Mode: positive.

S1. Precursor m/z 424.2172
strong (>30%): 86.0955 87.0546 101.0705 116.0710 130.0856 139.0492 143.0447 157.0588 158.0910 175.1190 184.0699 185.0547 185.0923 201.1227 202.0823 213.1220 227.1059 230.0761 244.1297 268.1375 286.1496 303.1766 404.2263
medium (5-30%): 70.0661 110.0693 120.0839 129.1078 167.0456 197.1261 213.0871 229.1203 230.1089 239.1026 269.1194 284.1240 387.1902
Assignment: By mass alone: 139.0492 C6H7N2O2+, 116.0710 C5H10NO2+, 101.0705 C4H9N2O+, 87.0546 C3H7N2O+, 86.0955 C5H12N+. Often a marker: 86.0955 (leucine or isoleucine immonium); isomers are possible. Eluted at 0.7 min.

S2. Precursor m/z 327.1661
strong (>30%): 110.0702 [C5H8N3+] 122.0703 [C6H8N3+] 167.0921 [C7H11N4O+] 178.0605 [C8H8N3O2+] 195.0872 [C8H11N4O2+]
medium (5-30%): 70.0651 [C4H8N+] 74.0595 [C3H8NO+] 84.0448 [C4H6NO+] 86.0968 [C5H12N+] 116.0695 [C5H10NO2+] 123.0758 129.1033 132.1012 [C6H14NO2+] 134.0688 140.0707 [C7H10NO2+] 144.0765 [C5H10N3O2+] 150.0656 [C7H8N3O+] 166.0607 [C7H8N3O2+] 168.0963 179.0626 185.0942 196.0867 [C12H10N3+] 199.1072 [C9H15N2O3+] 213.1242 [C13H15N3+•] 227.1041 [C13H13N3O+•] 229.1534 [C11H21N2O3+ (loss of C3H2N2O2)] 235.1186 [C11H15N4O2+ (loss of C3H8O3)] 263.1138 [C12H15N4O3+ (loss of C2H8O2)] 275.1120 [C13H15N4O3+ (loss of CH8O2)] 282.1421 [C13H20N3O4+ (loss of CH3NO)] 292.1376 310.1399 [C14H20N3O5+ (loss of NH3)]
weak (<5%): 84.0800 [C5H10N+] 95.0601 [C5H7N2+] 251.1155 300.1981
Assignment: Ion formula probably C14H23N4O5+. Eluted at 1.2 min.

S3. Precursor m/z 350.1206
strong (>30%): 194.0668 [C7H8N5O2+]
medium (5-30%): 84.0444 [C4H6NO+] 137.0447 164.0555 195.0721 196.0820 [C7H10N5O2+] 221.0771 [C8H9N6O2+] 275.0879 [C11H11N6O3+ (loss of C2H5NO2)] 277.1039 [C11H13N6O3+ (loss of C2H3NO2)] 332.1097 [C13H14N7O4+ (loss of H2O)] 350.1208 [C13H16N7O5+ precursor]
weak (<5%): 84.0805 109.0507 129.1015 139.0497 157.0618 169.0718 [C6H9N4O2+] 199.1073 222.0663 278.1001 293.0968 305.0988 322.1256
Assignment: Ion formula probably C13H16N7O5+. Eluted at 0.8 min.

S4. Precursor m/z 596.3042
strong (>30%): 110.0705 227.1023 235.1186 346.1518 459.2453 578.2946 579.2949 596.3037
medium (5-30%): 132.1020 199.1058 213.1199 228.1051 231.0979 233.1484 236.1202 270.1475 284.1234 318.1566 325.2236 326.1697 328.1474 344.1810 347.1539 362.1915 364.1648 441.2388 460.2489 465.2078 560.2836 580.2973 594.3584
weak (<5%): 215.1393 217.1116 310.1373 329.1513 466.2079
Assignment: Neutral losses: H2O to 578.2946. By mass alone: 132.1020 C6H14NO2+. Eluted at 1.1 min.

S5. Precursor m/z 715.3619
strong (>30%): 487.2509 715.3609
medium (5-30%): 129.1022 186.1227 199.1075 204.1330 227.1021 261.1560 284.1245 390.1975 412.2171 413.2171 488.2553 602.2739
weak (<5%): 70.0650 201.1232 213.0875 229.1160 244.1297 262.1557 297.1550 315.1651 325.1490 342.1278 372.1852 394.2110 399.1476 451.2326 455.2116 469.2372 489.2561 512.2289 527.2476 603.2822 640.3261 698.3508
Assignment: No annotation. Eluted at 0.5 min.

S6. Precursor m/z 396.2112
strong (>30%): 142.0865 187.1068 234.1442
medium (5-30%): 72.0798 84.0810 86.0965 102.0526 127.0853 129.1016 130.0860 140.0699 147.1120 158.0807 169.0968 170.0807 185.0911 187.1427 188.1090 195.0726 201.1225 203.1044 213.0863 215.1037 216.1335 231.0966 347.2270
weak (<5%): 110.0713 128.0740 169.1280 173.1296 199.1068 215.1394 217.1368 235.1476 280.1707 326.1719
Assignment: Formula candidates: C19H30N3O6+ (93% of fragment height). By mass alone: 142.0865 C7H12NO2+, 86.0965 C5H12N+, 84.0810 C5H10N+, 72.0798 C4H10N+. Eluted at 1.4 min.

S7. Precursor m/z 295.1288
strong (>30%): 84.0801 [C5H10N+] 86.0963 [C5H12N+] 120.0804 [C8H10N+] 129.1012 136.0618 [C7H8N2O+•] 175.1181 288.2023
medium (5-30%): 70.0663 84.0435 [C4H6NO+] 88.0373 102.0534 [C4H8NO2+] 110.0717 116.0694 [C5H10NO2+] 127.0885 130.0956 136.0389 [C7H6NO2+] 139.0874 141.1023 [C7H13N2O+] 155.0786 156.1110 157.0970 [C7H13N2O2+] 158.0929 166.0863 [C9H12NO2+] 169.1342 199.0730 [C13H11O2+ (loss of CH8N2O3)] 199.1067 [C9H15N2O3+ (loss of C5H4O2)] 201.1215 209.0932 217.0777 217.1081 [C13H15NO2+•] 226.1514 235.1175 [C13H17NO3+•] 240.1326 245.0797 254.1460 271.1737
Assignment: Likely formula C14H18N2O5 ([M+H]+, ion C14H19N2O5+). Class: Carboxylic acids and derivatives. Eluted at 1.1 min.
Structure candidates for C14H18N2O5 [M+H]+, most likely first: 0.22 Glutamylphenylalanine, NC(CCC(=O)NC(Cc1ccccc1)C(=O)O)C(=O)O; 0.03 4-amino-4-[(1-carboxy-2-phenylethyl)carbamoyl]butanoic acid, NC(CCC(=O)O)C(=O)NC(Cc1ccccc1)C(=O)O; 0.75 other

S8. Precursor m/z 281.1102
strong (>30%): 120.0803 [C8H10N+]
medium (5-30%): 88.0397 [C3H6NO2+] 103.0528 [C8H7+] 121.0787 129.1034 130.0643 [C9H8N+] 131.0501 136.0613 [C7H8N2O+•] 136.0848 162.0408 166.0862 [C9H12NO2+] 172.0739 [C11H10NO+] 175.0856 [C10H11N2O+] 182.0568 182.0930 [C10H14O3+•] 183.1110 [C9H15N2O2+ (loss of C4H2O3)] 195.0740 200.0727
weak (<5%): 70.0674 110.0970 144.0823 167.0888 177.0988
Assignment: Likely Asp-Phe, NC(CC(=O)O)C(=O)NC(Cc1ccccc1)C(=O)O or a close isomer (C13H16N2O5, [M+H]+). This scan alone may not settle the call. Eluted at 1.0 min.
Structure candidates for C13H16N2O5 [M+H]+, most likely first: 0.73 Asp-Phe, NC(CC(=O)O)C(=O)NC(Cc1ccccc1)C(=O)O; 0.27 other

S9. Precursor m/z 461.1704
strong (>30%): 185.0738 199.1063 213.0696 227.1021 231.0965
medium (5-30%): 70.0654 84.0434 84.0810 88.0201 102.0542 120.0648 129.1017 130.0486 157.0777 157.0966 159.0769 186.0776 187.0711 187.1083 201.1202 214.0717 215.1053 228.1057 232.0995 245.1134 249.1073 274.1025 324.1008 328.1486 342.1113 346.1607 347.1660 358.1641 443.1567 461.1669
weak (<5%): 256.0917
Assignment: Formula candidates: C23H29N2O6S+ (100% of fragment height). By mass alone: 120.0648 C4H10NO3+, 102.0542 C4H8NO2+, 84.0810 C5H10N+, 70.0654 C4H8N+. Often a marker: 70.0654 (proline immonium); isomers are possible. Eluted at 0.4 min.

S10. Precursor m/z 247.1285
strong (>30%): 84.0442 [C4H6NO+] 130.0508 [C8H6N2+•] 184.0963 [C9H14NO3+ (loss of CH5NO2)]
medium (5-30%): 70.0646 [C4H8N+] 72.0817 [C4H10N+] 84.0812 [C5H10N+] 86.0968 [C5H12N+] 102.0549 [C4H8NO2+] 103.0544 [C8H7+] 109.0728 110.0708 116.0686 118.0841 120.0809 [C8H10N+] 129.1032 138.0926 139.0914 143.1154 156.0771 156.1016 [C8H14NO2+ (loss of C2H5NO3)] 175.1183 183.1114 [C9H15N2O2+ (loss of CH2O2 + H2O)] 230.0999 [C10H16NO5+ (loss of NH3)]
weak (<5%): 190.0961 231.1122
Assignment: Tentatively gamma-glutamylvaline, CC(C)C(NC(=O)CCC(N)C(=O)O)C(=O)O (C10H18N2O5, [M+H]+). Class: Carboxylic acids and derivatives. Eluted at 0.5 min.
Structure candidates for C10H18N2O5 [M+H]+, most likely first: 0.52 gamma-glutamylvaline, CC(C)C(NC(=O)CCC(N)C(=O)O)C(=O)O; 0.04 2-amino-5-[[(1S)-1-carboxybutyl]amino]-5-oxopentanoic acid, CCCC(NC(=O)CCC(N)C(=O)O)C(=O)O; 0.03 H-glu-val-oh, CC(C)C(NC(=O)C(N)CCC(=O)O)C(=O)O; 0.41 other

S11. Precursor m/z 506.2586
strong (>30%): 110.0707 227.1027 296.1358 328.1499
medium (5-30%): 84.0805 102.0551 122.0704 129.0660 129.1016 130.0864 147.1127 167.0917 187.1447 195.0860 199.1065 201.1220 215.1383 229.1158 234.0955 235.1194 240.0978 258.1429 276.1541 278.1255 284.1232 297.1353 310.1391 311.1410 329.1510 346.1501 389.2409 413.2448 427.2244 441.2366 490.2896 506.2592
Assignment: By mass alone: 130.0864 C6H12NO2+, 102.0551 C4H8NO2+, 84.0805 C5H10N+. Eluted at 0.6 min.

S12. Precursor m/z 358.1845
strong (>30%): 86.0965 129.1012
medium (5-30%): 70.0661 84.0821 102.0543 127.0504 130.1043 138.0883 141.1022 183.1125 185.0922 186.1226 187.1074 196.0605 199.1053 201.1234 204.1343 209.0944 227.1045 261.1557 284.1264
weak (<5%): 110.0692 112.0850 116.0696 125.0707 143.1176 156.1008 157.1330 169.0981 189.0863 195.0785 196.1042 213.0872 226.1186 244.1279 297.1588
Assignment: By mass alone: 141.1022 C7H13N2O+, 102.0543 C4H8NO2+, 86.0965 C5H12N+, 70.0661 C4H8N+. Often a marker: 86.0965 (leucine or isoleucine immonium), 70.0661 (proline immonium); isomers are possible. Eluted at 0.5 min.

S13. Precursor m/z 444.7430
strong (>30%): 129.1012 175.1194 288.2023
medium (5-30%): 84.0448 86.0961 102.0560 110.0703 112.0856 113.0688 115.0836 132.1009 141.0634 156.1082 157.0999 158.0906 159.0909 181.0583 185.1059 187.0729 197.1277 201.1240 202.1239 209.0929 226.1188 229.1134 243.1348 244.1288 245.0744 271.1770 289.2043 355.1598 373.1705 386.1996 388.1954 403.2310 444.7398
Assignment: By mass alone: 86.0961 C5H12N+, 84.0448 C4H6NO+. Often a marker: 86.0961 (leucine or isoleucine immonium); isomers are possible. Eluted at 1.1 min.

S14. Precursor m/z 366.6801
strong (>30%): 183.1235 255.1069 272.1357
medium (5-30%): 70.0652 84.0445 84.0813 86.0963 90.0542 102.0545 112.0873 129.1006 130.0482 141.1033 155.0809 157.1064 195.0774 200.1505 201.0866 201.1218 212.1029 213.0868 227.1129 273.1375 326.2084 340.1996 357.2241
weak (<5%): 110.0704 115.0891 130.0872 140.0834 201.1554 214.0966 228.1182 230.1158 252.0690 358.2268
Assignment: By mass alone: 102.0545 C4H8NO2+, 90.0542 C3H8NO2+, 86.0963 C5H12N+, 84.0813 C5H10N+, 84.0445 C4H6NO+, 70.0652 C4H8N+. Often a marker: 84.0445 (glutamate or glutamine fragment); isomers are possible. Eluted at 0.8 min.

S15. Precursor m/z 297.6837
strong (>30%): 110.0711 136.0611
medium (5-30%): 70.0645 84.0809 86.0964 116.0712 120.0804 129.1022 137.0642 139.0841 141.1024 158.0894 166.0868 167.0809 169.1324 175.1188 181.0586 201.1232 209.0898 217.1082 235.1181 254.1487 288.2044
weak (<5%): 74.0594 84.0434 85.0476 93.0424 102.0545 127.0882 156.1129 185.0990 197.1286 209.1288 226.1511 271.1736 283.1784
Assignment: By mass alone: 86.0964 C5H12N+, 84.0809 C5H10N+, 70.0645 C4H8N+. Often a marker: 86.0964 (leucine or isoleucine immonium), 84.0809 (lysine or pipecolate immonium), 70.0645 (proline immonium); isomers are possible. Eluted at 1.1 min.

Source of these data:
Source given for the study: food metagenome
Mass spectrometer: maXis
Preparation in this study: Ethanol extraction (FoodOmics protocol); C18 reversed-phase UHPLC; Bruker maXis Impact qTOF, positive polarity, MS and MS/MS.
Extract: ethanol
Material: beef
Method: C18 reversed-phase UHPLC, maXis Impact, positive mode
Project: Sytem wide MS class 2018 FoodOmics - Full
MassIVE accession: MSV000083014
